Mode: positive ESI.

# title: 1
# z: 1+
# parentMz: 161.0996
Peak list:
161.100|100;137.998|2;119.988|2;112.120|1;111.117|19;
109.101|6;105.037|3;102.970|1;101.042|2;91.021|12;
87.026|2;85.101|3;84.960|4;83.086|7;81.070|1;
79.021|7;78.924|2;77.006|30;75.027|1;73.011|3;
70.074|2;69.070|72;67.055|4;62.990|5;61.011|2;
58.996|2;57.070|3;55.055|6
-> C8H17OS+; most likely C8H16OS as [M+H]+. No structure assigned. Confidence 0.85. Retention 2.2 min.
Candidates for C8H16OS [M+H]+, with the chance of each: 1-sulfinyloctane, CCCCCCCC=S=O, p=22%; 3-butyl-1-oxido-2,3,4,5-tetrahydrothiophen-1-ium, CCCCC1CC[S+]([O-])C1, p=4%; 2,4,6-trimethylthiane 1-oxide, CC1CC(C)S(=O)C(C)C1, p=4%; something else, p=70%
Peak assignments: 55.055: C4H7+; 57.070: C4H9+; 62.990: CH3OS+ (C7H14 lost); 67.055: C5H7+ (C3H10OS lost); 69.070: C5H9+ (C3H8OS lost); 73.011: C3H5S+ (C5H12O lost); 77.006: C2H5OS+ (C6H12 lost); 79.021: C2H7OS+ (C6H10 lost); 83.086: C6H11+ (C2H6OS lost); 85.101: C6H13+ (C2H4OS lost); 91.021: C3H7OS+ (C5H10 lost); 105.037: C4H9OS+ (C4H8 lost); 109.101: C8H13+ (H4OS lost); 111.117: C8H15+ (H2OS lost); 161.100: precursor

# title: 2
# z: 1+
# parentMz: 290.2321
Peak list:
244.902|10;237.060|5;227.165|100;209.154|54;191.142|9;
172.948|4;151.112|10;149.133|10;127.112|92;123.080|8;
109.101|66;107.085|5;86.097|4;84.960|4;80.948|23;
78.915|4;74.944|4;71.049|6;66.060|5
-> Best ion formula, uncertain: C15H32NO4+. Confidence 0.85. Retention 2.2 min.
Peak assignments: 71.049: C4H7O+; 107.085: C8H11+; 109.101: C8H13+; 123.080: C8H11O+; 127.112: C8H15O+; 149.133: C11H17+; 151.112: C10H15O+; 191.142: C13H19O+ (C2H13NO3 lost); 209.154: C13H21O2+ (C2H11NO2 lost); 227.165: C13H23O3+ (C2H9NO lost)

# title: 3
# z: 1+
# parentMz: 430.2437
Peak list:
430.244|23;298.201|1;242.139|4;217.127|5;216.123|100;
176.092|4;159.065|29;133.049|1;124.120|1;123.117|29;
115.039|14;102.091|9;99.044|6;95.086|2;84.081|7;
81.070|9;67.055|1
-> Likely COC(=O)CCC(=O)OCCN1C(C)(C)CC(OC(=O)CCC(=O)OC)CC1(C)C (C21H35NO8, [M+H]+). Confidence 0.78. Retention 2.2 min.
Candidates for C21H35NO8 [M+H]+, with the chance of each: COC(=O)CCC(=O)OCCN1C(C)(C)CC(OC(=O)CCC(=O)OC)CC1(C)C, p=78%; something else, p=22%
Peak assignments: 81.070: C6H9+; 84.081: C5H10N+ tetrahydropyridinium (piperidine type); 99.044: C5H7O2+; 102.091: C5H12NO+; 115.039: C5H7O3+ from *C(=O)CCC(=O)OC; 123.117: C9H15+; 159.065: C7H11O4+ from *CCOC(=O)CCC(=O)OC; 176.092: C7H14NO4+; 216.123: C10H18NO4+; 242.139: C12H20NO4+; 430.244: precursor

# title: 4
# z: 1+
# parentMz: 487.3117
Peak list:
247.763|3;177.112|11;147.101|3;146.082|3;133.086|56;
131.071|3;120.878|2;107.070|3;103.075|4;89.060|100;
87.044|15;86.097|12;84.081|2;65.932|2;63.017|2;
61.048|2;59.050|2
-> Small ions: 133.086 C6H13O3+, 89.060 C4H9O2+, 87.044 C4H7O2+, 86.097 C5H12N+. No formula scored well. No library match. Retention 2.3 min.

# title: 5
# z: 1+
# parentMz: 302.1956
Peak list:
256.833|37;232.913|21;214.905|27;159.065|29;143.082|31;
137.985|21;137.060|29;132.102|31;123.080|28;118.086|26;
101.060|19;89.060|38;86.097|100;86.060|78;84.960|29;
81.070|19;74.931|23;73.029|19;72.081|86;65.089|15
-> Best ion formula, uncertain: C15H28NO5+. Confidence 0.61. Retention 2.3 min.
Peak assignments: 72.081: C4H10N+; 73.029: C3H5O2+; 81.070: C6H9+; 86.060: C4H8NO+; 86.097: C5H12N+; 89.060: C4H9O2+; 101.060: C5H9O2+; 118.086: C5H12NO2+; 123.080: C8H11O+; 132.102: C6H14NO2+; 137.060: C8H9O2+; 159.065: C7H11O4+

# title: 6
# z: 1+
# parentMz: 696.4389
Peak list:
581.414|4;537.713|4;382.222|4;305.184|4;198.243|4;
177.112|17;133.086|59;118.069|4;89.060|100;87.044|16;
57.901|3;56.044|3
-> Likely HO-PEG15-OH, OCCOCCOCCOCCOCCOCCOCCOCCOCCOCCOCCOCCOCCOCCOCCO (C30H62O16, [M+NH4]+). Confidence 0.88. Retention 2.3 min.
Candidates for C30H62O16 [M+NH4]+, with the chance of each: HO-PEG15-OH, OCCOCCOCCOCCOCCOCCOCCOCCOCCOCCOCCOCCOCCOCCOCCO, p=88%; something else, p=12%
Peak assignments: 87.044: C4H7O2+; 89.060: C4H9O2+ from *CCOCCO; 133.086: C6H13O3+ from *CCOCCOCCO; 177.112: C8H17O4+ from *CCOCCOCCOCCO

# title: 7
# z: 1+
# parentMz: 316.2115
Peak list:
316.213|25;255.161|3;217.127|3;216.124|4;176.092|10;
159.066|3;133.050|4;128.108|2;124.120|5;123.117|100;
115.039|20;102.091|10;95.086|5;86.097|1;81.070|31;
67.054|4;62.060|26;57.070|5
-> C16H30NO5+; most likely C16H29NO5 as [M+H]+. No structure assigned. Confidence 0.89. Retention 2.3 min.
Candidates for C16H29NO5 [M+H]+, with the chance of each: COC(=O)CCC(=O)OC1CC(C)(C)N(CCO)C(C)(C)C1 (in silico), p=16%; COC(=O)CCC(=O)OCCN1C(C)(C)CC(O)CC1(C)C, p=6%; something else, p=78%
Peak assignments: 57.070: C4H9+; 62.060: C2H8NO+; 67.054: C5H7+; 81.070: C6H9+; 95.086: C7H11+; 102.091: C5H12NO+; 115.039: C5H7O3+; 123.117: C9H15+; 133.050: C5H9O4+; 176.092: C7H14NO4+; 316.213: precursor

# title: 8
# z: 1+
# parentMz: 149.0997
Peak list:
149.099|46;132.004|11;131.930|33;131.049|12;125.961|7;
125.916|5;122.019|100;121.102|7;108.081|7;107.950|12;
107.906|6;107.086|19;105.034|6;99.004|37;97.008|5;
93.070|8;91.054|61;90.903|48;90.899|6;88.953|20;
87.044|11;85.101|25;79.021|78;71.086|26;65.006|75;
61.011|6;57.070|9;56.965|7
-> C7H17OS+; most likely C7H16OS as [M+H]+. No structure assigned. Retention 2.3 min.

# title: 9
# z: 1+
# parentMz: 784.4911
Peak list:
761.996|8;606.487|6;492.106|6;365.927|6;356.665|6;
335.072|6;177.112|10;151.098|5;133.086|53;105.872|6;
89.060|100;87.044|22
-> Likely HO-PEG17-OH, OCCOCCOCCOCCOCCOCCOCCOCCOCCOCCOCCOCCOCCOCCOCCOCCOCCO (C34H70O18, [M+NH4]+). Likely class: Organooxygen compounds. Confidence 0.85. Retention 2.3 min.
Candidates for C34H70O18 [M+NH4]+, with the chance of each: HO-PEG17-OH, OCCOCCOCCOCCOCCOCCOCCOCCOCCOCCOCCOCCOCCOCCOCCOCCOCCO, p=85%; something else, p=15%
Peak assignments: 87.044: C4H7O2+; 89.060: C4H9O2+ from *CCOCCO; 133.086: C6H13O3+ from *CCOCCOCCO; 177.112: C8H17O4+ from *CCOCCOCCOCCO

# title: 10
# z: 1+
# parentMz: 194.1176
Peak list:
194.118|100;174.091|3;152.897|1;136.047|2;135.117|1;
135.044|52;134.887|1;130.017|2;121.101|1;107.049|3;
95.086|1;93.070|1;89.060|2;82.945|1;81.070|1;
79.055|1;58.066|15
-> C11H16NO2+; most likely C11H16NO2 as [M]+. No structure assigned. Confidence 0.87. Retention 2.4 min.
Candidates for C11H16NO2 [M]+, with the chance of each: (4-carboxyphenyl)methyl-trimethylazanium, C[N+](C)(C)Cc1ccc(C(=O)O)cc1, p=57%; (3-carboxyphenyl)methyl-trimethylazanium, C[N+](C)(C)Cc1cccc(C(=O)O)c1, p=6%; something else, p=37%
Peak assignments: 58.066: C3H8N+; 107.049: C7H7O+ (C4H9NO lost); 135.044: C8H7O2+ (C3H9N lost); 194.118: precursor

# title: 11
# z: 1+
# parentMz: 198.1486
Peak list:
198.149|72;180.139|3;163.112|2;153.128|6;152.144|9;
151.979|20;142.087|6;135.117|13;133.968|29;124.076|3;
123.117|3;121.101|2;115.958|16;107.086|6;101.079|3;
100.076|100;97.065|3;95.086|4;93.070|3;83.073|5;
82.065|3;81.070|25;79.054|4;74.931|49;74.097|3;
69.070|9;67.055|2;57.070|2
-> Ion formula C11H20NO2+; adduct and structure open. A better scan would help confirm this. Confidence 0.93. Retention 2.5 min.
Peak assignments: 69.070: C5H9+; 79.054: C6H7+; 81.070: C6H9+; 100.076: C5H10NO+ (C6H10O lost); 107.086: C8H11+ (C3H9NO2 lost); 135.117: C10H15+ (CH5NO2 lost); 142.087: C7H12NO2+ (C4H8 lost); 152.144: C10H18N+ (CH2O2 lost); 153.128: C10H17O+ (CH3NO lost); 198.149: precursor

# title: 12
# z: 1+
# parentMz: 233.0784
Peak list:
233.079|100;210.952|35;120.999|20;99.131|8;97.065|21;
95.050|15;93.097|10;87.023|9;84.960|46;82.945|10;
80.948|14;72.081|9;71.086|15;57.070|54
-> C11H14NaO4+; most likely C11H14O4 as [M+Na]+. No structure assigned. Retention 2.5 min.

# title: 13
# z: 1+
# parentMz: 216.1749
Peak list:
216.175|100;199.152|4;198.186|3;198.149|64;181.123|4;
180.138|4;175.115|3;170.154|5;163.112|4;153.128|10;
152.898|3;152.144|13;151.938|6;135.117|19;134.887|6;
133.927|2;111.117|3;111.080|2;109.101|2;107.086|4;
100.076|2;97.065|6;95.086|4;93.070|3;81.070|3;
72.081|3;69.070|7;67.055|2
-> Best ion formula, uncertain: C15H22N+. A better scan would help confirm this. Retention 2.5 min.

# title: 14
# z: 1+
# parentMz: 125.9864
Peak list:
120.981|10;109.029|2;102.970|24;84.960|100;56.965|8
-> Reads as calcium adduct ion (CaC3H4NO2+). Confidence 0.65. Retention 2.5 min.

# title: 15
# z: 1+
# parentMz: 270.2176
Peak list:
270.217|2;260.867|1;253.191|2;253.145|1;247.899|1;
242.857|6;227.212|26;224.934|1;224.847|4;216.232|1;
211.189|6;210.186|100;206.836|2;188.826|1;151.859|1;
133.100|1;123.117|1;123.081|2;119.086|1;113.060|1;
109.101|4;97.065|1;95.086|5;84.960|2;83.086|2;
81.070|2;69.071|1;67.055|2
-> C14H28N3O2+; most likely C14H27N3O2 as [M+H]+. No structure assigned. Confidence 0.88. Retention 2.6 min.
Peak assignments: 95.086: C7H11+; 210.186: C13H24NO+ (CH4N2O lost); 227.212: C13H27N2O+ (HNCO lost); 270.217: precursor

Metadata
Source given for the study: environmental samples
Acquired on: Q Exactive
Preparation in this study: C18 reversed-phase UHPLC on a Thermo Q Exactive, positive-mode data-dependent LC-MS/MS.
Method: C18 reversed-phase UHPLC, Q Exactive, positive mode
Study: EMP 500 Metabolomics
